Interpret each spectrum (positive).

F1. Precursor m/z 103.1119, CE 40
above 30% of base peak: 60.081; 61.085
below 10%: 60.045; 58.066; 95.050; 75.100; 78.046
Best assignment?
Tentative composition C6H15O+. This ion alone may not settle the call. The spectrum may be mixed. Retention time: 6.5 min.

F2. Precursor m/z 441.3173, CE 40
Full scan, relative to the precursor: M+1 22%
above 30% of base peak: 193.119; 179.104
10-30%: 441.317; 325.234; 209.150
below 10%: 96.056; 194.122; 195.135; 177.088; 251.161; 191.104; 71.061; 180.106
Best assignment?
By mass alone: 96.056 C4H6N3+. Tentative formulas, best first: C21H41N6O4+, score 0.09. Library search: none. Retention time: 6.5 min.

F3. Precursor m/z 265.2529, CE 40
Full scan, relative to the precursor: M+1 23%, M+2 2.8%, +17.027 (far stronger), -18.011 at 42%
above 30% of base peak: 69.070 [C5H9+ (loss of C13H24O)]; 248.244; 55.055 [C4H7+]; 83.086 [C6H11+ (loss of C12H22O)]; 81.070 [C6H9+ (loss of C12H24O)]; 95.086 [C7H11+ (loss of C11H22O)]; 67.055 [C5H7+ (loss of C13H26O)]; 97.101 [C7H13+ (loss of C11H20O)]; 70.074; 96.089; 84.089; 57.070 [C4H9+]
10-30%: 98.105; 82.074; 109.101 [C8H13+ (loss of C10H20O)]; 136.120; 121.101 [C9H13+ (loss of C9H20O)]; 135.116 [C10H15+ (loss of C8H18O)]
Which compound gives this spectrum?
Tentative composition C18H33O+. This ion alone may not settle the call. Retention time: 6.5 min.

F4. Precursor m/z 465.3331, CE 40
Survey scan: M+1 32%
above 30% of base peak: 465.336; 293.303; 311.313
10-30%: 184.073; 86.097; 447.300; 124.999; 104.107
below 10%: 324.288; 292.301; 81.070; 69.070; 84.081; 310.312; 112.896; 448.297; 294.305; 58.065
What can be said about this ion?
By mass alone: 104.107 C5H14NO+, 84.081 C5H10N+, 81.070 C6H9+, 69.070 C5H9+, 58.065 C3H8N+. Commonly read as 104.107 (choline), 84.081 (lysine or pipecolate immonium), though other structures fit. No formula scored well. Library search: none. Retention time: 6.5 min.

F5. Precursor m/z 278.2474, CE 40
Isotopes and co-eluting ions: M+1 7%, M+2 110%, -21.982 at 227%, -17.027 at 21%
above 30% of base peak: 149.023; 278.248 [C18H32NO+ precursor]
10-30%: 81.070 [C6H9+ (loss of C12H23NO)]; 95.086 [C7H11+ (loss of C11H21NO)]; 67.055 [C5H7+]; 261.221 [C18H29O+ (loss of NH3)]; 109.101 [C8H13+ (loss of C10H19NO)]; 243.211 [C18H27+ (loss of H2O + NH3)]
below 10%: 93.070 [C7H9+ (loss of C11H23NO)]; 123.117 [C9H15+ (loss of C9H17NO)]; 107.086 [C8H11+ (loss of C10H21NO)]; 121.101 [C9H13+ (loss of C9H19NO)]; 79.055 [C6H7+ (loss of C12H25NO)]; 57.070 [C4H9+]; 177.090; 149.132 [C11H17+ (loss of C7H15NO)]; 163.148 [C12H19+ (loss of C6H13NO)]; 201.046
What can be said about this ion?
Tentative composition C18H32NO+. Retention time: 6.5 min.

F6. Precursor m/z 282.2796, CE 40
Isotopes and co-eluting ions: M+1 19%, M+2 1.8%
above 30% of base peak: 69.070 [C5H9+]; 57.070 [C4H9+]; 83.086 [C6H11+ (loss of C12H25NO)]; 266.255; 55.055 [C4H7+]; 248.245; 97.101 [C7H13+ (loss of C11H23NO)]; 282.278 [C18H36NO+ precursor]; 81.070 [C6H9+]; 95.086 [C7H11+ (loss of C11H25NO)]; 71.086 [C5H11+]
10-30%: 70.074; 84.090; 98.105; 100.076 [C5H10NO+ (loss of C13H26)]; 93.070 [C7H9+ (loss of C11H27NO)]; 67.055 [C5H7+]; 97.065 [C6H9O+ (loss of C12H27N)]
Identity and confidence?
Tentative composition C18H36NO+. This scan alone may not settle the call. Retention time: 6.5 min.

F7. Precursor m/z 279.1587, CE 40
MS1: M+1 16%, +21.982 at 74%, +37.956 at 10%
above 30% of base peak: 263.236; 95.086 [C7H11+ (loss of C9H12O4)]; 81.070 [C6H9+ (loss of C10H14O4)]; 69.070 [C5H9+]; 55.055 [C4H7+]; 245.226; 67.055 [C5H7+]; 83.086 [C6H11+ (loss of C10H12O4)]; 109.101 [C8H13+ (loss of C8H10O4)]; 97.101 [C7H13+ (loss of C9H10O4)]
10-30%: 57.070 [C4H9+]; 123.117 [C9H15+ (loss of C7H8O4)]; 93.070 [C7H9+ (loss of C9H14O4)]; 149.023 [C8H5O3+ (loss of C8H18O)]; 121.101 [C9H13+ (loss of C7H10O4)]; 107.086 [C8H11+ (loss of C8H12O4)]; 135.116 [C10H15+ (loss of C6H8O4)]; 133.101 [C10H13+ (loss of C6H10O4)]
What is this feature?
Ion C16H23O4+, likely [M+H]+ of C16H22O4; structure open. Retention time: 6.5 min.
Chance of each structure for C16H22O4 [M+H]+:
Dibutyl phthalate, CCCCOC(=O)c1ccccc1C(=O)OCCCC: 0.30
Diisobutyl phthalate, CC(C)COC(=O)c1ccccc1C(=O)OCC(C)C: 0.11
none of these: 0.59

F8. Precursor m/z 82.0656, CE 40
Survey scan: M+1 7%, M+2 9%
above 30% of base peak: 55.055 [C4H7+ (loss of HCN)]
below 10%: 80.058; 53.039 [C4H5+ (loss of CH3N)]
Which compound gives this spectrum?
Tentative composition C5H8N+. Retention time: 6.5 min.

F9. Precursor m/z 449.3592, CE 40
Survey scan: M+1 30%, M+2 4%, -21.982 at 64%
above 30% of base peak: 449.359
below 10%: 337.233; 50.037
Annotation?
Tentative composition C26H50NaO4+. This scan alone may not settle the call. Retention time: 6.5 min.

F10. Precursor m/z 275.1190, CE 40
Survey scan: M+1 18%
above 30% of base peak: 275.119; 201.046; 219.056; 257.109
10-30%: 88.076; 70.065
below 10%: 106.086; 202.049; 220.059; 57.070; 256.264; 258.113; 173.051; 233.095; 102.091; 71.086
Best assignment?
Losses from the precursor: H2O to 257.109, C4H8 to 219.056. By mass alone: 106.086 C4H12NO2+, 88.076 C4H10NO+, 70.065 C4H8N+, 57.070 C4H9+. Tentative formulas, best first: C15H16FN2O2+, score 0.11. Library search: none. Retention time: 6.5 min.

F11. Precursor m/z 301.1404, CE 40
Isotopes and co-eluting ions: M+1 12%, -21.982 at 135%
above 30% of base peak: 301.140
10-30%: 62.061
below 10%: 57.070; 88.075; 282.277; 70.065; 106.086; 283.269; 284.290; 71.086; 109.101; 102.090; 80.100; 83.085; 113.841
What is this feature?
By mass alone: 109.101 C8H13+, 106.086 C4H12NO2+, 88.075 C4H10NO+, 83.085 C6H11+, 71.086 C5H11+, 70.065 C4H8N+, 62.061 C2H8NO+, 57.070 C4H9+. Commonly read as 70.065 (proline immonium), though other structures fit. No formula scored well. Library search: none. Retention time: 6.5 min.

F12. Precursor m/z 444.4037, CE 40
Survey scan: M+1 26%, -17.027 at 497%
above 30% of base peak: 203.127 [C10H19O4+]
10-30%: 139.112 [C9H15O+]; 185.117 [C10H17O3+]; 57.070 [C4H9+]; 71.086 [C5H11+]; 121.101 [C9H13+]; 69.070 [C5H9+]; 194.123
below 10%: 81.070 [C6H9+]; 193.120; 204.132; 315.251; 93.070 [C7H9+]; 179.103; 97.102 [C7H13+]; 55.055 [C4H7+]; 195.125; 180.106
Identity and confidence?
Ion C26H54NO4+, likely [M+NH4]+ of C26H50O4; structure open. Retention time: 6.5 min.
Chance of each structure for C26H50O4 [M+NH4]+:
bis (2ethylhexyl) sebacate, CCCCC(CC)COC(=O)CCCCCCCCC(=O)OCC(CC)CCCC: 0.22
Dioctyl sebacate, CCCCCCCCOC(=O)CCCCCCCCC(=O)OCCCCCCCC: 0.08
none of these: 0.70

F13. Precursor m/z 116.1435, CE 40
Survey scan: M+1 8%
above 30% of base peak: 74.097 [C4H12N+ (loss of C3H6)]; 116.143 [C7H18N+ precursor]
below 10%: 70.066; 75.101
What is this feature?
Ion C7H18N+, likely [M+H]+ of C7H17N; structure open. Retention time: 6.5 min.
Chance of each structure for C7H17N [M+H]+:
Butylisopropylamine, CCCCNC(C)C: 0.17
methanidyl(dipropyl)azanium, [CH2-][NH+](CCC)CCC: 0.03
none of these: 0.80

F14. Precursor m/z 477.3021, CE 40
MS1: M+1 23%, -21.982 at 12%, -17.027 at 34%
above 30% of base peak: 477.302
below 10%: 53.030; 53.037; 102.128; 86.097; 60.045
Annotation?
By mass alone: 102.128 C6H16N+, 86.097 C5H12N+, 60.045 C2H6NO+. Commonly read as 86.097 (leucine or isoleucine immonium), though other structures fit. No formula scored well. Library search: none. Retention time: 6.5 min.

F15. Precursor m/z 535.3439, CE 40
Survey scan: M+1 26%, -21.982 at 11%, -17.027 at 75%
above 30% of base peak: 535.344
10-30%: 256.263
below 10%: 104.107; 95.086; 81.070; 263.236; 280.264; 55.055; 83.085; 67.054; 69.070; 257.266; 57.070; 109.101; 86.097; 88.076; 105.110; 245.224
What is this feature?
Ion formula C25H52NaO10+; adduct and structure open. This ion alone may not settle the call. Retention time: 6.5 min.

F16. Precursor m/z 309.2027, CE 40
above 30% of base peak: 179.104 [C9H16NaO2+ (loss of C7H14O2)]; 193.119 [C10H18NaO2+ (loss of C6H12O2)]; 177.088 [C9H14NaO2+ (loss of C7H16O2)]; 309.203 [C16H30NaO4+ precursor]
10-30%: 96.056
below 10%: 251.161; 237.146 [C12H22NaO3+ (loss of C4H8O)]; 180.106; 69.070 [C5H9+]; 55.055 [C4H7+]; 165.088 [C8H14NaO2+ (loss of C8H16O2)]; 83.086 [C6H11+]; 194.122; 57.070 [C4H9+]; 293.284; 97.101; 71.061; 69.045
Which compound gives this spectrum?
Tentative composition C16H30NaO4+. The call may need more than this one scan. Retention time: 6.5 min.

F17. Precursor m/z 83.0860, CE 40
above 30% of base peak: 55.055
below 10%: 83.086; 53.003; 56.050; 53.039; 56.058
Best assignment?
Losses from the precursor: C2H4 to 55.055. By mass alone: 55.055 C4H7+. No formula scored well. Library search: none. The spectrum may be mixed. Retention time: 6.5 min.

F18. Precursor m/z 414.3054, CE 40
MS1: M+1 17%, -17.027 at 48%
above 30% of base peak: 119.086 [C9H11+]
10-30%: 89.060 [C4H9O2+]; 147.101 [C7H15O3+]
below 10%: 59.050 [C3H7O+]; 205.143 [C10H21O4+]; 91.054 [C7H7+]; 397.277
What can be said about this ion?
Ion C19H44NO8+, likely [M+NH4]+ of C19H40O8; structure open. Retention time: 6.5 min.

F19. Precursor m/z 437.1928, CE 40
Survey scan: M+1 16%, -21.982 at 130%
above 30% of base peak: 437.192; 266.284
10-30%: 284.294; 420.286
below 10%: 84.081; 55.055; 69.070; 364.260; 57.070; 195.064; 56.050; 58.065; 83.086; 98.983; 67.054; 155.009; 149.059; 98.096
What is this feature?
By mass alone: 84.081 C5H10N+, 69.070 C5H9+, 57.070 C4H9+, 56.050 C3H6N+, 55.055 C4H7+. Commonly read as 84.081 (lysine or pipecolate immonium), though other structures fit. No formula scored well. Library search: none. Retention time: 6.5 min.

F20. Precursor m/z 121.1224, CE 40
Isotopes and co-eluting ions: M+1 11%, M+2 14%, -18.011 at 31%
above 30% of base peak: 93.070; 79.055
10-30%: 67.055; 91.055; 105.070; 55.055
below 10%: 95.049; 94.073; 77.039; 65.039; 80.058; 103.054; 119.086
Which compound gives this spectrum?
No formula scored well. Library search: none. Retention time: 6.5 min.

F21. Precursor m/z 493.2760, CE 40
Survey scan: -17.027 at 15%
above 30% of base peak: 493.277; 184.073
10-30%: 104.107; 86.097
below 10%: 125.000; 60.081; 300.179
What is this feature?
By mass alone: 104.107 C5H14NO+, 86.097 C5H12N+, 60.081 C3H10N+. Commonly read as 104.107 (choline), though other structures fit. No formula scored well. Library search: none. Retention time: 6.5 min.

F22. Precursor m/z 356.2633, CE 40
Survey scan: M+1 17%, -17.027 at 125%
above 30% of base peak: 89.060 [C4H9O2+]; 147.101 [C7H15O3+]
10-30%: 339.239 [C16H35O7+ (loss of NH3)]; 59.050 [C3H7O+]; 205.144
below 10%: 87.044 [C4H7O2+]; 165.089; 203.128; 73.047; 55.055 [C4H7+]; 181.118; 263.185 [C13H27O5+ (loss of C3H11NO2)]; 69.070 [C5H9+]; 340.243; 88.076; 70.066; 239.161; 356.268 [C16H38NO7+ precursor]
Best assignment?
Ion C16H38NO7+, likely [M+NH4]+ of C16H34O7; structure open. Class: Organooxygen compounds. Retention time: 6.5 min.

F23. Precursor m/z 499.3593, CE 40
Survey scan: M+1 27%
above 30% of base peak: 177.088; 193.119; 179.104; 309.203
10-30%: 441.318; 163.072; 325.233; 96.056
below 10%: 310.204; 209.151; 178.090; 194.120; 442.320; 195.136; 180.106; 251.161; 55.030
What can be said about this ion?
By mass alone: 96.056 C4H6N3+. Tentative formulas, best first: C24H47N6O5+, score 0.12. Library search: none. Retention time: 6.5 min.

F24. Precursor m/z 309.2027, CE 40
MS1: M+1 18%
above 30% of base peak: 179.104 [C9H16NaO2+ (loss of C7H14O2)]; 193.119 [C10H18NaO2+ (loss of C6H12O2)]; 177.088 [C9H14NaO2+ (loss of C7H16O2)]; 309.203 [C16H30NaO4+ precursor]
10-30%: 96.056
below 10%: 251.161; 180.106; 165.088 [C8H14NaO2+ (loss of C8H16O2)]; 237.146 [C12H22NaO3+ (loss of C4H8O)]; 194.122; 69.045; 71.061; 123.066; 55.055; 69.070; 178.091
Which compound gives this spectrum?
Tentative composition C16H30NaO4+. The call may need more than this one scan. Retention time: 6.5 min.

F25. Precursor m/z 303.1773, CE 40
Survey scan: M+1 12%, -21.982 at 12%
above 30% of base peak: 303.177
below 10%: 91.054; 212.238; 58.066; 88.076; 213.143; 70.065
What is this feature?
By mass alone: 91.054 C7H7+, 88.076 C4H10NO+, 70.065 C4H8N+. Commonly read as 91.054 (benzyl or tropylium), though other structures fit. No formula scored well. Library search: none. Retention time: 6.5 min.

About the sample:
Species: Homo sapiens
Instrument: Thermo Q Exactive HF-X Orbitrap
Study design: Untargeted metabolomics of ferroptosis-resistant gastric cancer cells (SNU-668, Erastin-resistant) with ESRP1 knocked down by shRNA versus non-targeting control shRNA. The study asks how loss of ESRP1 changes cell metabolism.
Genotype: non-targeting control shRNA
Material: gastric cancer cells
Strain: SNU-668 Erastin-resistant
Method: positive ion mode
Sample metadata: treatment: Control
Dataset: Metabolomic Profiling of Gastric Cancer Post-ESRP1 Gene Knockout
